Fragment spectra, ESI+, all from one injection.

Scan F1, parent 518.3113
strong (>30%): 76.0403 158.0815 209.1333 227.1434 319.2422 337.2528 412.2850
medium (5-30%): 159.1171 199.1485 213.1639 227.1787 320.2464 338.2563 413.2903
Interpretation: Formula candidates: C29H44NO7+ (score 0.75, explains 86%). If C29H44NO7+: assigned ions: 412.2850 C26H38NO3+, 337.2528 C24H33O+, 319.2422 C24H31+, 227.1434 C16H19O+, 213.1639 C16H21+, 209.1333 C16H17+, 199.1485 C15H19+, 159.1171 C12H15+, 158.0815 C7H12NO3+. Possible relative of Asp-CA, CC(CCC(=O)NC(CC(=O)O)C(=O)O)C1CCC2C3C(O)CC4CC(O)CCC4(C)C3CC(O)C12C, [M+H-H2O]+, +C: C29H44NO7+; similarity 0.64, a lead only. Retention time: 8.7 min.

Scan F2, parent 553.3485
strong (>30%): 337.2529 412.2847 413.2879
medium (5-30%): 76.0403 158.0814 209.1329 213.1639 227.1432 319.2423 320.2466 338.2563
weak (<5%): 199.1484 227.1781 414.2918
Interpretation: Best ion formula, uncertain: C29H49N2O8+. Retention time: 8.6 min.

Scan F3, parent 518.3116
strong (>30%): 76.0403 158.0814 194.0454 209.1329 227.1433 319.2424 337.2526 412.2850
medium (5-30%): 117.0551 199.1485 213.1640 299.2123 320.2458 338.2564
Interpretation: Formula candidates: C29H44NO7+ (score 0.69, explains 82%). If C29H44NO7+: fragments: 412.2850 C26H38NO3+, 337.2526 C24H33O+, 319.2424 C24H31+, 227.1433 C16H19O+, 213.1640 C16H21+, 209.1329 C16H17+, 199.1485 C15H19+, 194.0454 C9H8NO4+, 158.0814 C7H12NO3+, 117.0551 C5H9O3+, 76.0403 C2H6NO2+. Retention time: 8.6 min.

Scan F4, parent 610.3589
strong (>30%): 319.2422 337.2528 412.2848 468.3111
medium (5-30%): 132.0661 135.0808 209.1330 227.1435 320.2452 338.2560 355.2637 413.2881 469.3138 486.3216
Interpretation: By mass alone: 135.0808 C9H11O+, 132.0661 C5H10NO3+. Retention time: 8.5 min.

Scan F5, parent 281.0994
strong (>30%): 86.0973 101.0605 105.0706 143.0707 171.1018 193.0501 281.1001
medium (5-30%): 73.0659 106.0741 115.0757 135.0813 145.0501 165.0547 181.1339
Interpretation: By mass alone: 145.0501 C6H9O4+, 135.0813 C9H11O+, 115.0757 C6H11O2+, 105.0706 C8H9+, 101.0605 C5H9O2+. Retention time: 8.7 min.

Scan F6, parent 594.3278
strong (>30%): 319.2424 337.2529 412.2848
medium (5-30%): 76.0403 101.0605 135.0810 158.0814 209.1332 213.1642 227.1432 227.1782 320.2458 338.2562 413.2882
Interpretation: By mass alone: 135.0810 C9H11O+, 101.0605 C5H9O2+, 76.0403 C2H6NO2+. Retention time: 8.6 min.

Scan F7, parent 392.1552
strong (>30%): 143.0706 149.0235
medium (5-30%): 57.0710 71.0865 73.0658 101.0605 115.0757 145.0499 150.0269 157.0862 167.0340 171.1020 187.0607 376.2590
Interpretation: Formula candidates: C16H26NO10+ (score 0.80, explains 71%). The first would be C16H22O10 as [M+NH4]+. If C16H26NO10+: peaks explained: 187.0607 C8H11O5+, 171.1020 C9H15O3+, 167.0340 C8H7O4+, 157.0862 C8H13O3+, 149.0235 C8H5O3+, 145.0499 C6H9O4+, 115.0757 C6H11O2+, 101.0605 C5H9O2+, 73.0658 C4H9O+, 71.0865 C5H11+, 57.0710 C4H9+. Retention time: 8.7 min.

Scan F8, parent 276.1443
strong (>30%): 101.0605 [C5H9O2+ loss of C7H13NO4] 143.0707
medium (5-30%): 55.0554 [C4H7+] 71.0503 [C4H7O+] 73.0658 [C4H9O+] 105.0706 [C8H9+ loss of C4H13NO6] 115.0758 [C6H11O2+ loss of C6H11NO4] 119.0711 [C5H11O3+ loss of C7H11NO3] 129.0550 [C6H9O3+ loss of C6H13NO3] 144.0740 171.1017 [C9H15O3+ loss of C3H7NO3]
weak (<5%): 69.0708 [C5H9+] 97.0655 [C6H9O+ loss of C6H13NO5] 111.0444 [C6H7O2+ loss of C6H15NO4]
Interpretation: Ion C12H22NO6+, likely [M+NH4]+ of C12H18O6; structure open. Retention time: 8.6 min.

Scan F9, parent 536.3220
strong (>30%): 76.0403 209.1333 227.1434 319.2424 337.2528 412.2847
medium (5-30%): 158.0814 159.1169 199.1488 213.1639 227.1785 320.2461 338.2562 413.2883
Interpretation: By mass alone: 159.1169 C12H15+. Retention time: 8.6 min.

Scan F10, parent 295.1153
strong (>30%): 73.0659 [C4H9O+] 101.0605 [C5H9O2+ loss of C8H11NaO4] 105.0706 [C8H9+ loss of C5H11NaO6] 143.0708 171.1018 [C9H15O3+ loss of C4H5NaO3] 295.1155 [precursor]
medium (5-30%): 83.0501 [C5H7O+] 95.0865 [C7H11+] 109.1019 [C8H13+ loss of C5H7NaO6] 115.0759 [C6H11O2+ loss of C7H9NaO4] 144.0742 185.1175 [C10H17O3+ loss of C3H3NaO3] 251.1251 251.1621
Interpretation: Ion C13H20NaO6+, likely [M+Na]+ of C13H20O6; structure open. A better scan would help confirm this. Retention time: 8.6 min.

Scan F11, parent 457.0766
strong (>30%): 393.0605 [C21H13O8+ loss of CH2O2 + H2O] 421.0556 [C22H13O9+ loss of 2 H2O]
medium (5-30%): 101.0604 115.0759 121.0653 [C8H9O+] 143.0707 161.1075 165.0549 [C9H9O3+] 335.2368 394.0640 422.0589 439.0666 [C22H15O10+ loss of H2O]
weak (<5%): 73.0659 353.2479
Interpretation: Best ion formula, uncertain: C22H17O11+. Retention time: 8.6 min.

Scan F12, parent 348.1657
strong (>30%): 115.0758 [C6H11O2+] 143.0707
medium (5-30%): 73.0658 [C4H9O+] 97.1020 [C7H13+] 101.0605 [C5H9O2+] 105.0706 [C8H9+] 111.0446 [C6H7O2+] 117.0550 [C5H9O3+] 129.0552 [C6H9O3+] 171.0653 [C8H11O4+ loss of C7H15NO4] 171.1018 [C9H15O3+ loss of C6H11NO5] 173.0811 [C8H13O4+ loss of C7H13NO4] 185.1177 [C10H17O3+ loss of C5H9NO5] 243.1225 [C12H19O5+ loss of C3H7NO3]
Interpretation: Ion C15H26NO8+, likely [M+NH4]+ of C15H22O8; structure open. Retention time: 8.6 min.

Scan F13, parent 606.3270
strong (>30%): 76.0403 [C2H6NO2+] 209.1323 [C16H17+] 227.1432 [C16H19O+] 319.2424 [C24H31+] 337.2527 [C24H33O+] 412.2847 [C26H38NO3+ loss of C6H10O7]
medium (5-30%): 158.0813 [C7H12NO3+] 159.1170 [C12H15+] 199.1485 [C15H19+] 213.1641 [C16H21+] 227.1783 320.2466 338.2560 413.2878
Interpretation: Best ion formula, uncertain: C32H48NO10+. Retention time: 8.8 min.

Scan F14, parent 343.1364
strong (>30%): 101.0605 [C5H9O2+] 115.0758 [C6H11O2+] 255.1205 [C11H20NaO5+ loss of C3H4O3] 325.1261 [C14H22NaO7+ loss of H2O] 327.0502 343.1366 [precursor]
medium (5-30%): 73.0659 [C4H9O+] 105.0706 [C8H9+] 143.0707 165.0524 [C7H10NaO3+ loss of C7H14O5] 182.1180 183.0633 [C7H12NaO4+ loss of C7H12O4] 237.1097 [C11H18NaO4+ loss of C3H6O4] 326.1297
Interpretation: Best ion formula, uncertain: C14H24NaO8+. Another ion of the same compound would help confirm this. Retention time: 8.6 min.

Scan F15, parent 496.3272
strong (>30%): 355.2633 [C24H35O2+ loss of C3H11NO5] 356.2666
medium (5-30%): 115.0758 [C6H11O2+] 135.0809 [C9H11O+] 143.0706 173.0964 [C12H13O+] 229.0805 245.1537 [C16H21O2+] 337.2530 [C24H33O+ loss of C3H13NO6] 353.2480 [C24H33O2+ loss of C3H13NO5] 373.2736 [C24H37O3+ loss of C3H9NO4]
weak (<5%): 213.1643 [C16H21+] 319.2426 [C24H31+ loss of C3H15NO7] 354.2500 [C16H36NO7+ loss of C11H10]
Interpretation: Best ion formula, uncertain: C27H46NO7+. Another ion of the same compound would help confirm this. Retention time: 8.6 min.

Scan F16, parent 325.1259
strong (>30%): 101.0605 [C5H9O2+] 115.0758 [C6H11O2+] 121.0289 [C7H5O2+] 143.0707 237.1098 [C11H18NaO4+ loss of C3H4O3] 325.1264 [precursor]
medium (5-30%): 73.0658 [C4H9O+] 89.0242 [C3H5O3+] 105.0706 [C8H9+] 111.0058 [C3H4NaO3+] 135.0809 [C9H11O+ loss of C5H11NaO6] 165.0524 [C7H10NaO3+ loss of C7H12O4] 191.0556 [C7H11O6+ loss of C7H11NaO] 253.0681 [C10H14NaO6+ loss of C4H8O]
Interpretation: Ion C14H22NaO7+, likely [M+Na]+ of C14H22O7; structure open. Retention time: 8.6 min.

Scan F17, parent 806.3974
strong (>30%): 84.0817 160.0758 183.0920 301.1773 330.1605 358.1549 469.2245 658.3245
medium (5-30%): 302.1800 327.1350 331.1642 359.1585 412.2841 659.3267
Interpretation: By mass alone: 84.0817 C5H10N+. Often a marker: 84.0817 (lysine or pipecolate immonium); isomers are possible. Retention time: 8.6 min.

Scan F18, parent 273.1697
strong (>30%): 73.0658 [C4H9O+] 101.0604 [C5H9O2+ loss of C9H16O3] 111.0809 [C7H11O+ loss of C7H14O4] 121.1016 [C9H13+ loss of C5H12O5] 139.0757 [C8H11O2+ loss of C6H14O3] 157.0860 [C8H13O3+ loss of C6H12O2]
medium (5-30%): 69.0709 [C5H9+] 83.0499 [C5H7O+ loss of C9H18O4] 83.0864 [C6H11+ loss of C8H14O5] 111.0446 [C6H7O2+ loss of C8H18O3] 127.0758 [C7H11O2+ loss of C7H14O3] 143.0705 165.0910 173.0812 [C8H13O4+ loss of C6H12O]
Interpretation: Best ion formula, uncertain: C14H25O5+. A better scan would help confirm this. Retention time: 8.6 min.

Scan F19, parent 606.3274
strong (>30%): 76.0403 [C2H6NO2+] 209.1328 [C16H17+] 227.1434 [C16H19O+] 319.2423 [C24H31+] 337.2529 [C24H33O+] 412.2848 [C26H38NO3+ loss of C6H10O7]
medium (5-30%): 158.0815 [C7H12NO3+] 159.1169 [C12H15+] 199.1489 [C15H19+] 213.1640 [C16H21+] 227.1784 320.2462 338.2562 413.2882
Interpretation: Best ion formula, uncertain: C32H48NO10+. Retention time: 8.6 min.

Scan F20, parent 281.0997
strong (>30%): 73.0658 [C4H9O+] 101.0605 [C5H9O2+ loss of C7H9NaO4] 115.0758 [C6H11O2+ loss of C6H7NaO4] 143.0707 171.1018 [C9H15O3+ loss of C3H3NaO3] 251.0816 252.0847 279.0762 281.1004 [precursor]
medium (5-30%): 55.0554 [C4H7+] 105.0342 [C7H5O+ loss of C5H13NaO5] 105.0703 [C8H9+ loss of C4H9NaO6] 233.0706 235.0762
Interpretation: Ion C12H18NaO6+, likely [M+Na]+ of C12H18O6; structure open. A better scan would help confirm this. Retention time: 8.6 min.

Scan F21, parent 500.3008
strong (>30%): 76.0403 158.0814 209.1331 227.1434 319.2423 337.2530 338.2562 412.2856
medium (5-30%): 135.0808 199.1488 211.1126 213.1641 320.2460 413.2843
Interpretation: Formula candidates: C29H42NO6+ (score 0.59, explains 75%). If C29H42NO6+: fragments: 412.2856 C26H38NO3+, 337.2530 C24H33O+, 319.2423 C24H31+, 227.1434 C16H19O+, 213.1641 C16H21+, 211.1126 C15H15O+, 209.1331 C16H17+, 199.1488 C15H19+, 158.0814 C7H12NO3+, 135.0808 C9H11O+, 76.0403 C2H6NO2+. Retention time: 8.7 min.

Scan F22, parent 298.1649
strong (>30%): 143.0707
medium (5-30%): 73.0658 [C4H9O+] 81.0708 [C6H9+] 83.0500 [C5H7O+] 101.0605 [C5H9O2+ loss of C10H15NO3] 105.0706 [C8H9+ loss of C7H15NO5] 115.0759 [C6H11O2+ loss of C9H13NO3] 121.0654 [C8H9O+ loss of C7H15NO4] 137.0602 [C8H9O2+ loss of C7H15NO3] 144.0741 155.0705 [C8H11O3+ loss of C7H13NO2] 171.1019 [C9H15O3+ loss of C6H9NO2] 225.1114 281.1004
Interpretation: Ion C15H24NO5+, likely [M+NH4]+ of C15H20O5; structure open. Retention time: 8.7 min.

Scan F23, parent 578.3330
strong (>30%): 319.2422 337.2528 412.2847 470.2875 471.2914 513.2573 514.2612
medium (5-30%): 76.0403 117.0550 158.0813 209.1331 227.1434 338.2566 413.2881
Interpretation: By mass alone: 117.0550 C5H9O3+. Retention time: 8.7 min.

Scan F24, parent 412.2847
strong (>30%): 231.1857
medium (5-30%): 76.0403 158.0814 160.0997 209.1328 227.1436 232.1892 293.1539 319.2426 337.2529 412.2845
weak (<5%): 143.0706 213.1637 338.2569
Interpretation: Best ion formula, uncertain: C26H38NO3+. Another ion of the same compound would help confirm this. Some main peaks are unassigned, so the spectrum may be mixed. Retention time: 8.6 min.

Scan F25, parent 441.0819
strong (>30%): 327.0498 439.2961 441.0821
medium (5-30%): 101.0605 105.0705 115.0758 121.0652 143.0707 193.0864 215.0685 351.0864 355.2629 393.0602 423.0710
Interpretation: Ion formula C22H17O10+; adduct and structure open. Retention time: 8.7 min.

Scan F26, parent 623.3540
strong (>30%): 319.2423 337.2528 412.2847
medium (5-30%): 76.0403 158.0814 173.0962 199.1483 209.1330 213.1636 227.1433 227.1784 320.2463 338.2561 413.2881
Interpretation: Formula candidates: C32H51N2O10+ (score 0.14, explains 88%). Retention time: 8.7 min.

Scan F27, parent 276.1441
strong (>30%): 73.0658 [C4H9O+] 86.0972 101.0605 [C5H9O2+ loss of C7H13NO4] 115.0758 [C6H11O2+ loss of C6H11NO4] 143.0707 206.0275
medium (5-30%): 55.0554 [C4H7+] 71.0502 [C4H7O+] 83.0864 [C6H11+ loss of C6H11NO6] 105.0705 [C8H9+ loss of C4H13NO6] 129.0554 [C6H9O3+ loss of C6H13NO3] 133.1011 [C10H13+ loss of C2H9NO6] 151.1119 [C10H15O+ loss of C2H7NO5] 171.1019 [C9H15O3+ loss of C3H7NO3]
Interpretation: Best ion formula, uncertain: C12H22NO6+. Retention time: 8.8 min.

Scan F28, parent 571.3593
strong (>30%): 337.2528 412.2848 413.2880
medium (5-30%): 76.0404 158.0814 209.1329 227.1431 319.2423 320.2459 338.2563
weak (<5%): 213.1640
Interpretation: Best ion formula, uncertain: C29H51N2O9+. Retention time: 8.7 min.

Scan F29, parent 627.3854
strong (>30%): 337.2527 [C24H33O+] 412.2848 [C23H40O6+•] 452.2772 [C25H40O7+•]
medium (5-30%): 76.0403 [C2H6NO2+] 209.1331 [C16H17+] 227.1434 [C16H19O+] 319.2426 [C24H31+] 320.2455 338.2562 413.2881 453.2807 468.3113 [C29H42NO4+ loss of C3H13NO6] 486.3204 540.2878
Interpretation: Best ion formula, uncertain: C32H55N2O10+. Retention time: 8.6 min.

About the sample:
Sample origin: Fusarium fujikuroi
Mass spectrometer: Q Exactive
Material: culture extract
Medium: high-nitrogen ICI medium (60 mM NH4NO3)
Treatment: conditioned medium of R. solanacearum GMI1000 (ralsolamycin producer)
Title: Fusarium
